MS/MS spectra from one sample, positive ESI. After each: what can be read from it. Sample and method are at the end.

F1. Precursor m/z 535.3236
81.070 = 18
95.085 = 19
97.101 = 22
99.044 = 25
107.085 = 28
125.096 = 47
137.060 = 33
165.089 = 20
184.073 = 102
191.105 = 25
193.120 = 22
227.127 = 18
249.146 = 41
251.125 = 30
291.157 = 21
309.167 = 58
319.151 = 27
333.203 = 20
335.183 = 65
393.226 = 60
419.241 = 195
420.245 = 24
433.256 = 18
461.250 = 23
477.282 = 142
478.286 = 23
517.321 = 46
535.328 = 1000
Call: Fragments with one fitting formula: 137.060 C8H9O2+, 125.096 C8H13O+, 107.085 C8H11+, 99.044 C5H7O2+, 97.101 C7H13+, 95.085 C7H11+, 81.070 C6H9+. Candidate ion formulas, none certain: C28H48NaO8+ 0.23. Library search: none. Retention 5.1 min.

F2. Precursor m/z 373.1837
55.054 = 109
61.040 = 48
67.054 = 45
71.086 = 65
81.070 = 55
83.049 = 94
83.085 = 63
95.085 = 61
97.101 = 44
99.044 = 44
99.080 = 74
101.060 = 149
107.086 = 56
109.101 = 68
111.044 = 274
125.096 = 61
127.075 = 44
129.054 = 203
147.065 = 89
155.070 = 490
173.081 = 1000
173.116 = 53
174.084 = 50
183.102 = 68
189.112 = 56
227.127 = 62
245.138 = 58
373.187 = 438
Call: C18H29O8+; most likely C18H28O8 as [M+H]+. No structure assigned. Retention 5.1 min.
Ranked candidates for C18H28O8 [M+H]+: O=C1CCCCC(=O)OCCOC(=O)CCCCC(=O)OCCCCO1 (in silico): 12%; O=C1CCCCC(=O)OCCCCOC(=O)CCC(=O)OCCCCO1 (in silico): 3%; none of these: 85%
Peak assignments: 55.054 C4H7+; 67.054 C5H7+; 71.086 C5H11+; 81.070 C6H9+; 83.049 C5H7O+; 83.085 C6H11+; 95.085 C7H11+; 97.101 C7H13+; 99.044 C5H7O2+; 99.080 C6H11O+; 101.060 C5H9O2+; 107.086 C8H11+; 109.101 C8H13+; 111.044 C6H7O2+; 125.096 C8H13O+; 127.075 C7H11O2+; 129.054 C6H9O3+; 147.065 C6H11O4+; 155.070 C8H11O3+; 173.081 C8H13O4+; 173.116 C9H17O3+; 183.102 C10H15O3+; 189.112 C9H17O4+; 227.127 C12H19O4+; 245.138 C12H21O5+; 373.187 C18H29O8+ precursor

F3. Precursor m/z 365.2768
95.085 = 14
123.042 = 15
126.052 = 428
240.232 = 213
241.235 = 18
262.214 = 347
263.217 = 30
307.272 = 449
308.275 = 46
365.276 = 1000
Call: [M+Na]+ of C19H38N2O3; probably Lauramidopropyl betaine, CCCCCCCCCCCC(=O)NCCC[N+](C)(C)CC(=O)[O-] or a near isomer. Retention 5.1 min.
Ranked candidates for C19H38N2O3 [M+Na]+: Lauramidopropyl betaine, CCCCCCCCCCCC(=O)NCCC[N+](C)(C)CC(=O)[O-]: 85%; none of these: 15%
Peak assignments: 126.052 C4H9NNaO2+; 240.232 C15H30NO+; 262.214 C15H29NNaO+; 307.272 C17H36N2NaO+ loss of C2H2O2; 365.276 C19H38N2NaO3+ precursor

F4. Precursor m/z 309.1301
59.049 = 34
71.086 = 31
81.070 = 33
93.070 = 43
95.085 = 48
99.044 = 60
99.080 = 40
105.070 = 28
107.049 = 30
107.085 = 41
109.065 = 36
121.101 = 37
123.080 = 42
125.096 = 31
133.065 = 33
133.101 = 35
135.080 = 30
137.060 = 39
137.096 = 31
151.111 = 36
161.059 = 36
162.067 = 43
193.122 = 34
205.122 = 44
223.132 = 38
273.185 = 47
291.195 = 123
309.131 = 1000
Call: Best ion formula, uncertain: C14H22NaO6+. Retention 5.1 min.
Peak assignments: 59.049 C3H7O+; 71.086 C5H11+; 81.070 C6H9+; 93.070 C7H9+; 95.085 C7H11+; 99.044 C5H7O2+; 99.080 C6H11O+; 105.070 C8H9+; 107.049 C7H7O+; 107.085 C8H11+; 109.065 C7H9O+; 121.101 C9H13+; 123.080 C8H11O+; 125.096 C8H13O+; 133.065 C9H9O+; 133.101 C10H13+; 135.080 C9H11O+; 137.060 C8H9O2+; 137.096 C9H13O+; 151.111 C10H15O+; 161.059 C10H9O2+; 162.067 C10H10O2+•; 193.122 C12H17O2+; 205.122 C13H17O2+; 223.132 C13H19O3+ loss of CH3NaO3; 309.131 C14H22NaO6+ precursor

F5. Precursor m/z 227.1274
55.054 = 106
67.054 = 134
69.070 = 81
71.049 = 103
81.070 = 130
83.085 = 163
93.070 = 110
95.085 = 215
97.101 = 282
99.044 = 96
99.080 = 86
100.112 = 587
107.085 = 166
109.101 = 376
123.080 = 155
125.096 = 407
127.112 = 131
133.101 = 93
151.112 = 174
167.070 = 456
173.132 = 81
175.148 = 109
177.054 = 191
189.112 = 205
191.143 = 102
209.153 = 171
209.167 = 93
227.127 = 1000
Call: The ion is C12H19O4+. Retention 5.1 min.
Peak assignments: 55.054 C4H7+; 67.054 C5H7+; 69.070 C5H9+; 71.049 C4H7O+; 81.070 C6H9+; 83.085 C6H11+; 93.070 C7H9+; 95.085 C7H11+; 97.101 C7H13+; 99.044 C5H7O2+; 99.080 C6H11O+; 107.085 C8H11+; 109.101 C8H13+; 123.080 C8H11O+; 125.096 C8H13O+; 127.112 C8H15O+; 133.101 C10H13+ loss of C2H6O4; 151.112 C10H15O+ loss of C2H4O3; 167.070 C9H11O3+ loss of C3H8O; 189.112 C9H17O4+ loss of C3H2; 227.127 C12H19O4+ precursor

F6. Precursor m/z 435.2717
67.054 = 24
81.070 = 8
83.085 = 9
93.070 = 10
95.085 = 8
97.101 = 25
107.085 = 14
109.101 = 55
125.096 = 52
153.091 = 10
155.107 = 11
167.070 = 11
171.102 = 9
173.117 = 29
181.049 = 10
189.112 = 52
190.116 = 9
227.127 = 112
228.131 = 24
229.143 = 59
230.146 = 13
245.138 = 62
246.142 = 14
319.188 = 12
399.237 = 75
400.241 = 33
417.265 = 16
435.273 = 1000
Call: Fragments with one fitting formula: 173.117 C9H17O3+, 171.102 C9H15O3+, 155.107 C9H15O2+, 125.096 C8H13O+, 109.101 C8H13+, 107.085 C8H11+, 97.101 C7H13+, 95.085 C7H11+, 93.070 C7H9+, 83.085 C6H11+, 81.070 C6H9+, 67.054 C5H7+. Formula: undetermined. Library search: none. Retention 5.1 min.

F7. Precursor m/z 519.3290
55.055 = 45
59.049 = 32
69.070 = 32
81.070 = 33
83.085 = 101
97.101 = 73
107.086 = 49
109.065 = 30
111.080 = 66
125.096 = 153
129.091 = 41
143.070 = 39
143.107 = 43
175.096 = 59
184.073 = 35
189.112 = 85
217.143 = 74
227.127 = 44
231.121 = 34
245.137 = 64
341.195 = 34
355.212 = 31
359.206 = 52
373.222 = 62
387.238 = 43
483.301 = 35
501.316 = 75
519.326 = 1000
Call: Candidate ion formulas, none certain: C28H48NaO7+ 0.77. If right, neutral C28H48O7, [M+Na]+. Under C28H48NaO7+: fragments: 387.238 C20H35O7+, 373.222 C19H33O7+, 359.206 C18H31O7+, 355.212 C19H31O6+, 341.195 C18H29O6+, 245.137 C12H21O5+, 231.121 C11H19O5+, 227.127 C12H19O4+, 217.143 C11H21O4+, 189.112 C9H17O4+, 175.096 C8H15O4+, 143.107 C8H15O2+, 143.070 C7H11O3+, 129.091 C7H13O2+, 125.096 C8H13O+, 111.080 C7H11O+, 109.065 C7H9O+, 107.086 C8H11+, 97.101 C7H13+, 83.085 C6H11+, 81.070 C6H9+, 69.070 C5H9+, 59.049 C3H7O+, 55.055 C4H7+. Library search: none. Retention 5.2 min.

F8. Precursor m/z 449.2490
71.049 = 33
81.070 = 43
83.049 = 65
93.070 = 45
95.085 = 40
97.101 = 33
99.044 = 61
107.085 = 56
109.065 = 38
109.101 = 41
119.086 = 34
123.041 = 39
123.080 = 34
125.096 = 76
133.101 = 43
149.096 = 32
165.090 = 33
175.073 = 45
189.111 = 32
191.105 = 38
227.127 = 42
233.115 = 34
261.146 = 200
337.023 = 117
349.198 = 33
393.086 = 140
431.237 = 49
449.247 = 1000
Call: Fragments with one fitting formula: 149.096 C10H13O+, 133.101 C10H13+, 125.096 C8H13O+, 123.080 C8H11O+, 119.086 C9H11+, 109.101 C8H13+, 109.065 C7H9O+, 107.085 C8H11+, 99.044 C5H7O2+, 97.101 C7H13+, 95.085 C7H11+, 93.070 C7H9+, 83.049 C5H7O+, 81.070 C6H9+, 71.049 C4H7O+. Formula: undetermined. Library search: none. Retention 5.2 min.

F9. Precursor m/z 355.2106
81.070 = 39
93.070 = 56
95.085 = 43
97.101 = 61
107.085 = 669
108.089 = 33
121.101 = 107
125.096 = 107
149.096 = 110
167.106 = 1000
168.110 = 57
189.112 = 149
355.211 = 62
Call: C19H31O6+; most likely C19H30O6 as [M+H]+. No structure assigned. Retention 5.2 min.
Peak assignments: 93.070 C7H9+; 95.085 C7H11+; 97.101 C7H13+; 107.085 C8H11+; 121.101 C9H13+; 125.096 C8H13O+; 149.096 C10H13O+; 167.106 C10H15O2+; 189.112 C9H17O4+; 355.211 C19H31O6+ precursor

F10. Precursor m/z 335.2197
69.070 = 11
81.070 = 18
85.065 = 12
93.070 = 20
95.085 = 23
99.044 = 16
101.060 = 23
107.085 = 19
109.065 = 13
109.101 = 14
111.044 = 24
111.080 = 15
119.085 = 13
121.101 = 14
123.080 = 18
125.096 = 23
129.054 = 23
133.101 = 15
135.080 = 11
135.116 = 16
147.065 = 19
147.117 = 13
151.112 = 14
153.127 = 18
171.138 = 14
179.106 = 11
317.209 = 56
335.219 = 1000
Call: Best ion formula, uncertain: C18H32NaO4+. A better scan would help confirm this. Retention 5.2 min.
Peak assignments: 69.070 C5H9+; 81.070 C6H9+; 85.065 C5H9O+; 93.070 C7H9+; 95.085 C7H11+; 99.044 C5H7O2+; 101.060 C5H9O2+; 107.085 C8H11+; 109.065 C7H9O+; 109.101 C8H13+; 111.044 C6H7O2+; 111.080 C7H11O+; 119.085 C9H11+; 121.101 C9H13+; 123.080 C8H11O+; 125.096 C8H13O+; 129.054 C6H9O3+; 133.101 C10H13+; 135.080 C9H11O+; 135.116 C10H15+; 147.065 C6H11O4+; 147.117 C11H15+; 151.112 C10H15O+; 153.127 C10H17O+; 171.138 C10H19O2+; 179.106 C11H15O2+; 317.209 C18H30NaO3+ loss of H2O; 335.219 C18H32NaO4+ precursor

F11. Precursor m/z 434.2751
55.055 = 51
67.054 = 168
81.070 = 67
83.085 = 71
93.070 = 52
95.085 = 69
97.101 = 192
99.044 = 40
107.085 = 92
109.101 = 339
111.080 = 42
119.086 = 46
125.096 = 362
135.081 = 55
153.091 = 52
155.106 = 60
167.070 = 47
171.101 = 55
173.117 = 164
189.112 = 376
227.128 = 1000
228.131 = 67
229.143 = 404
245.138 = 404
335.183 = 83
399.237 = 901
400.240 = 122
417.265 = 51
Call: C21H40NO8+; most likely C21H36O8 as [M+NH4]+. No structure assigned. Retention 5.2 min.
Peak assignments: 55.055 C4H7+; 67.054 C5H7+; 81.070 C6H9+; 83.085 C6H11+; 93.070 C7H9+; 95.085 C7H11+; 97.101 C7H13+; 107.085 C8H11+; 109.101 C8H13+; 111.080 C7H11O+; 119.086 C9H11+; 125.096 C8H13O+; 135.081 C9H11O+; 153.091 C9H13O2+; 155.106 C9H15O2+; 167.070 C9H11O3+; 171.101 C9H15O3+; 173.117 C9H17O3+; 189.112 C9H17O4+; 227.128 C12H19O4+; 229.143 C12H21O4+; 245.138 C12H21O5+; 399.237 C21H35O7+ loss of H2O + NH3

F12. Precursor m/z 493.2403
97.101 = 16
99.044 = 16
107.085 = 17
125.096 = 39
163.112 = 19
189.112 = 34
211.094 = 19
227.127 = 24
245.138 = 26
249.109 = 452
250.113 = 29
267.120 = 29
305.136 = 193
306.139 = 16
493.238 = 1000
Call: C24H38NaO9+; most likely C24H38O9 as [M+Na]+. No structure assigned. Retention 5.2 min.
Peak assignments: 125.096 C8H13O+; 163.112 C11H15O+; 189.112 C9H17O4+; 211.094 C9H16NaO4+; 227.127 C12H19O4+; 245.138 C12H21O5+; 249.109 C12H18NaO4+; 267.120 C12H20NaO5+; 305.136 C15H22NaO5+; 493.238 C24H38NaO9+ precursor

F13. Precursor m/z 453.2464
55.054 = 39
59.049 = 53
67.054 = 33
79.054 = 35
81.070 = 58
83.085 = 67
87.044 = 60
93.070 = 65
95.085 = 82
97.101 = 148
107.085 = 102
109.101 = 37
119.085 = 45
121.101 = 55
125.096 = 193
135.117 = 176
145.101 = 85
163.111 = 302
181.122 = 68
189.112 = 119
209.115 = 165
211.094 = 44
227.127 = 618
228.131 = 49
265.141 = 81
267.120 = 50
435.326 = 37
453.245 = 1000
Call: The ion at 227.127 would be the monomer if this is a proton-bound dimer. Fragments with one fitting formula: 163.111 C11H15O+, 145.101 C11H13+, 135.117 C10H15+, 125.096 C8H13O+, 121.101 C9H13+, 119.085 C9H11+, 109.101 C8H13+, 107.085 C8H11+, 97.101 C7H13+, 95.085 C7H11+, 93.070 C7H9+, 87.044 C4H7O2+, 83.085 C6H11+, 81.070 C6H9+, 79.054 C6H7+, 67.054 C5H7+, 59.049 C3H7O+, 55.054 C4H7+. Formula: undetermined. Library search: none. Retention 5.2 min.

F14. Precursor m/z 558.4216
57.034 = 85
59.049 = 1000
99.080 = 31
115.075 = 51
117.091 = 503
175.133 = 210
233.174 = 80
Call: [M+NH4]+ of C27H56O10, probably PPG (9), CC(O)COC(C)COC(C)COC(C)COC(C)COC(C)COC(C)COC(C)COC(C)CO. Retention 5.2 min.
Ranked candidates for C27H56O10 [M+NH4]+: PPG (9), CC(O)COC(C)COC(C)COC(C)COC(C)COC(C)COC(C)COC(C)COC(C)CO: 90%; none of these: 10%
Peak assignments: 57.034 C3H5O+; 59.049 C3H7O+; 115.075 C6H11O2+; 117.091 C6H13O2+; 175.133 C9H19O3+; 233.174 C12H25O4+

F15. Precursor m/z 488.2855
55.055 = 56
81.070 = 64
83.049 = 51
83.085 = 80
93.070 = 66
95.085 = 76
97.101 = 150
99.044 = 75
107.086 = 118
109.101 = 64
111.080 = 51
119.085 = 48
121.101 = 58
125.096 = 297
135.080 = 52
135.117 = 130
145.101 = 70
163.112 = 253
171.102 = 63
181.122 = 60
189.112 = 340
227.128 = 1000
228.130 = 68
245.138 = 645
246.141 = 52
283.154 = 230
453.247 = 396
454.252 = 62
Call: Best ion formula, uncertain: C24H42NO9+. Another ion of the same compound would help confirm this. Retention 5.2 min.
Peak assignments: 55.055 C4H7+; 81.070 C6H9+; 83.049 C5H7O+; 83.085 C6H11+; 93.070 C7H9+; 95.085 C7H11+; 97.101 C7H13+; 99.044 C5H7O2+; 107.086 C8H11+; 109.101 C8H13+; 111.080 C7H11O+; 119.085 C9H11+; 121.101 C9H13+; 125.096 C8H13O+; 135.080 C9H11O+; 135.117 C10H15+; 145.101 C11H13+; 163.112 C11H15O+; 171.102 C9H15O3+; 181.122 C11H17O2+; 189.112 C9H17O4+; 227.128 C12H19O4+; 245.138 C12H21O5+; 283.154 C15H23O5+; 453.247 C24H37O8+ loss of H2O + NH3

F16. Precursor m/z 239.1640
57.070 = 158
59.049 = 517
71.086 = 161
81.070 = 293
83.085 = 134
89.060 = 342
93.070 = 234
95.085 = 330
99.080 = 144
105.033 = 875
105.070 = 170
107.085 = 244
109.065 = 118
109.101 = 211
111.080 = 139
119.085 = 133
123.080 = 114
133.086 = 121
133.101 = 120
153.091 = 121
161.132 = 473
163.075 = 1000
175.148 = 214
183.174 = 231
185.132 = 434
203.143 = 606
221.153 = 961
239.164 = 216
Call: C14H23O3+; most likely C14H22O3 as [M+H]+. No structure assigned. Retention 5.2 min.
Peak assignments: 57.070 C4H9+; 59.049 C3H7O+; 71.086 C5H11+; 81.070 C6H9+; 83.085 C6H11+; 93.070 C7H9+; 95.085 C7H11+; 99.080 C6H11O+; 105.033 C7H5O+; 105.070 C8H9+; 107.085 C8H11+; 109.065 C7H9O+; 109.101 C8H13+; 111.080 C7H11O+; 119.085 C9H11+; 123.080 C8H11O+; 133.101 C10H13+; 153.091 C9H13O2+ loss of C5H10O; 161.132 C12H17+ loss of C2H6O3; 175.148 C13H19+ loss of CH2O2 + H2O; 183.174 C12H23O+ loss of C2O2; 185.132 C14H17+ loss of 3 H2O; 203.143 C14H19O+ loss of 2 H2O; 221.153 C14H21O2+ loss of H2O; 239.164 C14H23O3+ precursor

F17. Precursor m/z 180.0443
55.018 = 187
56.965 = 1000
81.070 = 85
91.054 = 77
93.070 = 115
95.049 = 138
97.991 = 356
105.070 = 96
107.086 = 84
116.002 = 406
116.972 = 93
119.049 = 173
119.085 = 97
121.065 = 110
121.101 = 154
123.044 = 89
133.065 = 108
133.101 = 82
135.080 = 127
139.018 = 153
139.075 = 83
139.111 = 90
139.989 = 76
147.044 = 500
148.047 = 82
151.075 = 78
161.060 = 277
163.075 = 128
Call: Fragments with one fitting formula: 105.070 C8H9+, 55.018 C3H3O+. Formula: undetermined. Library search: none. Retention 5.2 min.

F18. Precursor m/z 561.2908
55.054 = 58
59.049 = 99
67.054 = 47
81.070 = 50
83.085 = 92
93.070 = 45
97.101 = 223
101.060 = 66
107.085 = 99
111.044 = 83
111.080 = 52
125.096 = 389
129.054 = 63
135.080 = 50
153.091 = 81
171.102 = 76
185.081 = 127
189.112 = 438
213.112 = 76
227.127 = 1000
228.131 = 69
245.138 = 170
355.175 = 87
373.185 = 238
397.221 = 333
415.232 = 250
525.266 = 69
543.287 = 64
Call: Best ion formula, uncertain: C27H45O12+. Retention 5.3 min.
Peak assignments: 55.054 C4H7+; 59.049 C3H7O+; 67.054 C5H7+; 81.070 C6H9+; 83.085 C6H11+; 93.070 C7H9+; 97.101 C7H13+; 101.060 C5H9O2+; 107.085 C8H11+; 111.044 C6H7O2+; 111.080 C7H11O+; 125.096 C8H13O+; 129.054 C6H9O3+; 135.080 C9H11O+; 153.091 C9H13O2+; 171.102 C9H15O3+; 185.081 C9H13O4+; 189.112 C9H17O4+; 213.112 C11H17O4+; 227.127 C12H19O4+; 245.138 C12H21O5+; 355.175 C18H27O7+; 373.185 C18H29O8+; 397.221 C21H33O7+; 415.232 C21H35O8+

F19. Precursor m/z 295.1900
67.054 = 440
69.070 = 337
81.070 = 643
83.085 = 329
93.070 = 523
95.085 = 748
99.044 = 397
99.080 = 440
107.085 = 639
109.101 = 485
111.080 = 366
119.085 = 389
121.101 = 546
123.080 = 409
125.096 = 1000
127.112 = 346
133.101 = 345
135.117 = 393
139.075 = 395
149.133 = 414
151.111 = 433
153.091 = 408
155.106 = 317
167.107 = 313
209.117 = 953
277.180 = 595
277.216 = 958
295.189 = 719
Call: C17H27O4+; most likely C17H26O4 as [M+H]+. No structure assigned. Retention 5.3 min.
Peak assignments: 67.054 C5H7+; 69.070 C5H9+; 81.070 C6H9+; 83.085 C6H11+; 93.070 C7H9+; 95.085 C7H11+; 99.044 C5H7O2+; 99.080 C6H11O+; 107.085 C8H11+; 109.101 C8H13+; 111.080 C7H11O+; 119.085 C9H11+; 121.101 C9H13+; 123.080 C8H11O+; 125.096 C8H13O+; 127.112 C8H15O+; 133.101 C10H13+; 135.117 C10H15+; 139.075 C8H11O2+; 149.133 C11H17+; 151.111 C10H15O+; 153.091 C9H13O2+; 155.106 C9H15O2+; 167.107 C10H15O2+; 209.117 C12H17O3+ loss of C5H10O; 277.180 C17H25O3+ loss of H2O; 295.189 C17H27O4+ precursor

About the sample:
Source given for the study: built environment
Acquired on: Q Exactive
Material: plastic surface swab
Setting: research building
Extract: 50% ethanol
Surface location: elevator_floorButton
Method: C18 positive ESI Q Exactive Plus
Title: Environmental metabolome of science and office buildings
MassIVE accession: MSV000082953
